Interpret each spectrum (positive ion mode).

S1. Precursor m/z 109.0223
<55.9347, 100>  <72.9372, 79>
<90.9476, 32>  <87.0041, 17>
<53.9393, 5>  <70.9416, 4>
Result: Reads as inorganic or metal-containing ion. Estimated probability 0.80. Eluted at 9.4 min.

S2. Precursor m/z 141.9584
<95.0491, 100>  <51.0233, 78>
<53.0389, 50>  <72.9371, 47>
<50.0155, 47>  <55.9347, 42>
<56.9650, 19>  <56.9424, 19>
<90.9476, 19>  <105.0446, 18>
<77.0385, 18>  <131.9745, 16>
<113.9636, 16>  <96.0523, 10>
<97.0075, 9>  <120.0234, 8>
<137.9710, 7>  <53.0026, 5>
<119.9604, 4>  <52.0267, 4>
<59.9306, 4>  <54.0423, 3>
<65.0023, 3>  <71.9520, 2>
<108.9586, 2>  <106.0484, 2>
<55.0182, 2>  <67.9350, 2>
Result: Reads as iron adduct ion (FeC3H4NO2+). Estimated probability 0.97. Eluted at 9.4 min.

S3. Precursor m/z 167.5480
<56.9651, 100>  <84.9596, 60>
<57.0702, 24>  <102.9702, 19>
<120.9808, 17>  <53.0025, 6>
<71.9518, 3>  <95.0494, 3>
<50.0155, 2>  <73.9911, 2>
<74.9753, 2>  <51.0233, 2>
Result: Reads as inorganic or metal-containing ion. Estimated probability 0.80. Eluted at 9.4 min.

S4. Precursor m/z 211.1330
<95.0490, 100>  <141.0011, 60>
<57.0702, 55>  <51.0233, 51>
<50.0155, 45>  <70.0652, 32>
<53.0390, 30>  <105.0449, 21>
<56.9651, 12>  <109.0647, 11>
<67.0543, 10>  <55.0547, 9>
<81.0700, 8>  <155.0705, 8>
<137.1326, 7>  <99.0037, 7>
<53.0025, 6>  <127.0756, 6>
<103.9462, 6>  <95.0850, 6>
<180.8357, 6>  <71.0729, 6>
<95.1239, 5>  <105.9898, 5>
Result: Low-mass fragments fit 155.0705 C8H11O3+, 137.1326 C10H17+, 127.0756 C7H11O2+, 109.0647 C7H9O+, 95.0850 C7H11+, 95.0490 C6H7O+, 81.0700 C6H9+, 67.0543 C5H7+, 57.0702 C4H9+, 55.0547 C4H7+, 53.0390 C4H5+, 51.0233 C4H3+. Eluted at 9.4 min.

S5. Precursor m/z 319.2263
<319.2267, 100> [C20H31O3+ precursor]  <56.9651, 40>
<121.1012, 23> [C9H13+]  <109.1013, 22> [C8H13+]
<79.0543, 21> [C6H7+]  <59.0494, 20> [C3H7O+]
<91.0543, 20> [C7H7+]  <95.0855, 18> [C7H11+]
<255.0113, 17>  <250.0060, 17>
<273.2217, 15> [C19H29O+ loss of CH2O2]  <81.0700, 15> [C6H9+]
<65.0388, 14> [C5H5+]  <231.9951, 14>
<107.0859, 14> [C8H11+]  <53.0389, 13> [C4H5+]
<93.0700, 8> [C7H9+]  <67.0545, 8> [C5H7+]
<95.0491, 8> [C6H7O+]  <255.2107, 8> [C19H27+ loss of CH2O2 + H2O]
<301.2170, 7> [C20H29O2+ loss of H2O]  <55.0546, 6> [C4H7+]
<51.0234, 6> [C4H3+]  <273.0205, 6>
<149.1322, 5> [C11H17+]  <119.0852, 5> [C9H11+]
<105.0701, 5> [C8H9+]  <165.1270, 5> [C11H17O+]
<122.1039, 4>  <66.9651, 4>
<147.1165, 4> [C11H15+]
Result: Ion C20H31O3+, likely [M+H]+ of C20H30O3; structure open. Estimated probability 0.72. Eluted at 9.4 min.
Candidates for C20H30O3 [M+H]+, with the chance of each: Isosteviol, CC12CCC3C(CCC4C(C)(C(=O)O)CCCC34C)(CC1=O)C2: 0.19; Steviol, C=C1CC23CCC4C(C)(C(=O)O)CCCC4(C)C2CCC1(O)C3: 0.09; Neotripterifordin, CC1(O)CC23CCC4C5(C)CCCC4(C(=O)OC5)C2CCC1C3: 0.03; not listed: 0.69

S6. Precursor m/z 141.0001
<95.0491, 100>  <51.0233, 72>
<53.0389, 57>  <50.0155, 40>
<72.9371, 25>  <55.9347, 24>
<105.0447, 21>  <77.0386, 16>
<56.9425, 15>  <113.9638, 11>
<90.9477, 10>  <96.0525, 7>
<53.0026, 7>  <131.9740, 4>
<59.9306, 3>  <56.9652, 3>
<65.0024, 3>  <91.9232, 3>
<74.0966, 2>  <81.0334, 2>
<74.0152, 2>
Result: Ion formula C6H5O2S+; adduct and structure open. Some main peaks are unassigned, so the spectrum may be mixed. Eluted at 9.5 min.

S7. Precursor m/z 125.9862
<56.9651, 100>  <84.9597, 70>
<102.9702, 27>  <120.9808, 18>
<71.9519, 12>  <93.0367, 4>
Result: Reads as inorganic or metal-containing ion. Estimated probability 0.80. Eluted at 9.5 min.

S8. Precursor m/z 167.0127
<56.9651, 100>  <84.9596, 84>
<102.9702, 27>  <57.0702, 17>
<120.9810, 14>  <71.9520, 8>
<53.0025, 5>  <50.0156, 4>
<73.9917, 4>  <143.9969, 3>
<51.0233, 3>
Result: Reads as inorganic or metal-containing ion. Estimated probability 0.80. Eluted at 9.5 min.

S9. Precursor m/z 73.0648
<55.0546, 100> [C4H7+ loss of H2O]  <73.0648, 13> [C4H9O+ precursor]
<60.9580, 5>  <54.3642, 3>
<56.0497, 3>
Result: Ion C4H9O+, likely [M+H]+ of C4H8O; structure open. Class: Organooxygen compounds. Estimated probability 0.97. Eluted at 9.5 min.
Candidates for C4H8O [M+H]+, with the chance of each: 2-methylpropanal, CC(C)C=O: 0.17; 3-Buten-1-ol, C=CCCO: 0.07; Cyclobutanol, OC1CCC1: 0.06; Butanone, CCC(C)=O: 0.06; not listed: 0.64

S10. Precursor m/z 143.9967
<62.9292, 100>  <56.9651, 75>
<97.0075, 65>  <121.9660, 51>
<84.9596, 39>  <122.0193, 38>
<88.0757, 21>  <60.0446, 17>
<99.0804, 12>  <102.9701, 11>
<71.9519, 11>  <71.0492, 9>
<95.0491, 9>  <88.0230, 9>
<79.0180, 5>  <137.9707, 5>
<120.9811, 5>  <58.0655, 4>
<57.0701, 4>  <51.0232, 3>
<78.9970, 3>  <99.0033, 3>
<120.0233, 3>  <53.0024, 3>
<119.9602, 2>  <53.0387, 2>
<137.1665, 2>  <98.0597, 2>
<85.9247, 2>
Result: Reads as inorganic or metal-containing ion. This scan alone may not settle the call. Estimated probability 0.78. Eluted at 9.5 min.

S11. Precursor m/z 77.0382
<51.0233, 100> [C4H3+ loss of C2H2]  <50.0155, 51> [C4H2+•]
<55.9347, 15>  <77.0387, 11> [C6H5+ precursor]
<72.9371, 11>  <53.0389, 10>
<53.0026, 4>  <52.0266, 4>
Result: Best ion formula, uncertain: C6H5+. May be an in-source fragment. Estimated probability 0.67. Eluted at 9.5 min.

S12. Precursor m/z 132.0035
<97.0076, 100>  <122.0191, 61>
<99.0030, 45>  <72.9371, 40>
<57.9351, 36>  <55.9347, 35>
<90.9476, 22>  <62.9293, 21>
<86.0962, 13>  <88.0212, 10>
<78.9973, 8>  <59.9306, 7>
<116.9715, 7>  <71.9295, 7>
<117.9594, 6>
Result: Reads as inorganic or metal-containing ion. This scan alone may not settle the call. Estimated probability 0.78. Eluted at 9.5 min.

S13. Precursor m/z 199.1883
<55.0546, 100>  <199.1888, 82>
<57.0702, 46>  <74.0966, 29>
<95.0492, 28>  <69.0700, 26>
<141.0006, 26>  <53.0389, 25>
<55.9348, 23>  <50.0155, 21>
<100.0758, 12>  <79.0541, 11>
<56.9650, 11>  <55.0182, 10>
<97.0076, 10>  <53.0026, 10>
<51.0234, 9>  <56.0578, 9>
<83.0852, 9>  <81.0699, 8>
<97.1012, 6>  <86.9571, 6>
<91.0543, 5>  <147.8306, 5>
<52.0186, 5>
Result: Ion C12H24NO+, likely [M+H]+ of C12H23NO; structure open. What was isolated is the M+1 isotope of that ion. Estimated probability 0.92. Eluted at 9.5 min.

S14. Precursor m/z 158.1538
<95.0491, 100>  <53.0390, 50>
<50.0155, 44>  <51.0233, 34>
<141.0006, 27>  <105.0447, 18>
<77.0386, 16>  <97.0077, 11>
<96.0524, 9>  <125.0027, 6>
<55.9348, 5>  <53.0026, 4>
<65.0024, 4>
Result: Best ion formula, uncertain: C9H20NO+. This spectrum alone may not be enough to confirm it. Some main peaks are unassigned, so the spectrum may be mixed. Eluted at 9.5 min.

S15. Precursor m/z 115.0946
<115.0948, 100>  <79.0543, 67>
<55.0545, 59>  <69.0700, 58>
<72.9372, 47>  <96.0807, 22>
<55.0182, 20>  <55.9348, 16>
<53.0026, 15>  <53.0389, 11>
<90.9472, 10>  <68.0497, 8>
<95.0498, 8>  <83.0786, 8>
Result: [M+H]+ of C6H11NO; best candidate, uncertain: Caprolactam, OC1=NCCCCC1. What was isolated is the M+1 isotope of that ion. Estimated probability 0.67. Eluted at 9.5 min.

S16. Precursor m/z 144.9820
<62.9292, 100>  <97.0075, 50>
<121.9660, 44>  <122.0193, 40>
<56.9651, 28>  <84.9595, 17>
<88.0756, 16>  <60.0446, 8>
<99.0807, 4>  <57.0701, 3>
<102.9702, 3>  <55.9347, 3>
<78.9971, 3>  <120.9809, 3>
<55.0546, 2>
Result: Reads as inorganic or metal-containing ion. This scan alone may not settle the call. Estimated probability 0.78. Eluted at 9.5 min.

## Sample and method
Organism or sample type: Homo sapiens
Instrument: Q Exactive
This injection: material: plasma; clinical group: first episode psychosis
Data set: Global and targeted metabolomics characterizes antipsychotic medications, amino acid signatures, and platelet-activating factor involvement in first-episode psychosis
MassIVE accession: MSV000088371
